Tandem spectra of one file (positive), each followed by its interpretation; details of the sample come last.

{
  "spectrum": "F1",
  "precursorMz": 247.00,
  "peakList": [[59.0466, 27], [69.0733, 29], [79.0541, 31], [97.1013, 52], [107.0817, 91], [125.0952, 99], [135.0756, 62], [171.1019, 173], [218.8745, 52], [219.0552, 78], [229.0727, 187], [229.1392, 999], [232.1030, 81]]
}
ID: Likely inorganic or metal-containing ion. A better scan would help confirm this. RT = 8.8 min

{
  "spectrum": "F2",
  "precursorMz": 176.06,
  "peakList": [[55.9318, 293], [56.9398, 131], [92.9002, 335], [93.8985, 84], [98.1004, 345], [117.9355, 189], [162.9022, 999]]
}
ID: Likely inorganic or metal-containing ion. A better scan would help confirm this. RT = 8.8 min

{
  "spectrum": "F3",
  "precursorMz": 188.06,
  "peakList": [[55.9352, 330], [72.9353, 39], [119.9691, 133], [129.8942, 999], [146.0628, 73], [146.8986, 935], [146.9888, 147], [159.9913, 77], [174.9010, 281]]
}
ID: Likely inorganic or metal-containing ion. RT = 8.8 min

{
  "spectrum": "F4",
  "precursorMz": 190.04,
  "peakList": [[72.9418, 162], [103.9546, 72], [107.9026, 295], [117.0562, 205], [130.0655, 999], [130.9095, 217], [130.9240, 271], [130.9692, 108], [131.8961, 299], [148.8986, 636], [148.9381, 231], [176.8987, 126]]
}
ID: Likely inorganic or metal-containing ion. A better scan would help confirm this. RT = 8.8 min

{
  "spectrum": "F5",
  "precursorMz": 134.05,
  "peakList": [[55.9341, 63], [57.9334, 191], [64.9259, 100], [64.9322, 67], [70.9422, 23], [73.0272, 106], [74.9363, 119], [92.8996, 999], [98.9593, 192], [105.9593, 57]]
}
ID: Likely inorganic or metal-containing ion. RT = 8.8 min

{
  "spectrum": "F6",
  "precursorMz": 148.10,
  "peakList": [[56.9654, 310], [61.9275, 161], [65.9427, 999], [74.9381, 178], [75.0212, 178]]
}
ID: Likely inorganic or metal-containing ion. A better scan would help confirm this. RT = 8.8 min

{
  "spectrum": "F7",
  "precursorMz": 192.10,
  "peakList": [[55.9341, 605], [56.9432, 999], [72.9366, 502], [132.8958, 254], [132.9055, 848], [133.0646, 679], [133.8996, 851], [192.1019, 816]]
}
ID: Likely inorganic or metal-containing ion. A better scan would help confirm this. RT = 8.8 min

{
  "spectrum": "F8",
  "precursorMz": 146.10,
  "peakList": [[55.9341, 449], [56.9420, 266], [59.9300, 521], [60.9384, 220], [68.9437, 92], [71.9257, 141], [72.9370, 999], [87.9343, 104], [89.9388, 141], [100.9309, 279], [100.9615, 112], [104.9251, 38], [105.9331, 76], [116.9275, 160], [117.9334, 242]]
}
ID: Likely inorganic or metal-containing ion. RT = 8.8 min

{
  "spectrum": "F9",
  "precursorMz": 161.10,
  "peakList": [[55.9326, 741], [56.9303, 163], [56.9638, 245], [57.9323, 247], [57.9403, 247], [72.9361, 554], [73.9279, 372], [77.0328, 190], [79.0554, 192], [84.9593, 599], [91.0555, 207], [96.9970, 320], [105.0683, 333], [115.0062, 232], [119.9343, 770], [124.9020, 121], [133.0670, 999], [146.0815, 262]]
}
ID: Likely inorganic or metal-containing ion. A better scan would help confirm this. RT = 8.9 min

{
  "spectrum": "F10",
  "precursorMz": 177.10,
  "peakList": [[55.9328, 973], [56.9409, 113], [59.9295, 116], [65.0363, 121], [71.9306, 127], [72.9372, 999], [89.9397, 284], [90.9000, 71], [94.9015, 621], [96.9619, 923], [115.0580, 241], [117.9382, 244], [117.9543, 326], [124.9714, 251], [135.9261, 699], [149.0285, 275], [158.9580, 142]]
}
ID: Likely inorganic or metal-containing ion. A better scan would help confirm this. RT = 8.9 min

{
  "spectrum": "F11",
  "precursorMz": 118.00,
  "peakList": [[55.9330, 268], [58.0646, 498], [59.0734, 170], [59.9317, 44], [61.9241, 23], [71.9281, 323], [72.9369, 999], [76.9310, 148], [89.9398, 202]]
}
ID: Likely inorganic or metal-containing ion. RT = 8.9 min

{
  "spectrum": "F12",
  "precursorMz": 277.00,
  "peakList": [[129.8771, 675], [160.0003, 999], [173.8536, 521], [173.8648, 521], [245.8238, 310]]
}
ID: Likely inorganic or metal-containing ion. A better scan would help confirm this. RT = 8.9 min

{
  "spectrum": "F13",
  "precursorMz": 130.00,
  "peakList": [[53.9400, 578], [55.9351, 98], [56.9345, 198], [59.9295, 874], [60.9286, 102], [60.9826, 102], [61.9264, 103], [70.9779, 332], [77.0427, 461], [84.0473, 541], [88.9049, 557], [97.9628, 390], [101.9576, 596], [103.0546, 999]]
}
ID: Likely inorganic or metal-containing ion. A better scan would help confirm this. RT = 8.9 min

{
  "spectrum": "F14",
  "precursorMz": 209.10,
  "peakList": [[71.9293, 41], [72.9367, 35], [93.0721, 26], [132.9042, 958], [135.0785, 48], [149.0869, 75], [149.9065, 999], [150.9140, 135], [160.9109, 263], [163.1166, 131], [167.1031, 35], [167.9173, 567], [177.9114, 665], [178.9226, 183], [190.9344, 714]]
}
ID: Likely inorganic or metal-containing ion. RT = 8.9 min

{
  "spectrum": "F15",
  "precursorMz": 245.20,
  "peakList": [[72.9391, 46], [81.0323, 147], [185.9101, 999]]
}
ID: Likely inorganic or metal-containing ion. A better scan would help confirm this. RT = 8.9 min

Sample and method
Sample origin: Mus musculus
Instrument: ABI Sciex 5600 TripleTOF
Study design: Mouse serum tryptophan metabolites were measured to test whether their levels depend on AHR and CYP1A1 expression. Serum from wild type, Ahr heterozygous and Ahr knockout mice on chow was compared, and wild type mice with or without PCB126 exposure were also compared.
Material: serum
Treatment: untreated control
Genotype: wild type
This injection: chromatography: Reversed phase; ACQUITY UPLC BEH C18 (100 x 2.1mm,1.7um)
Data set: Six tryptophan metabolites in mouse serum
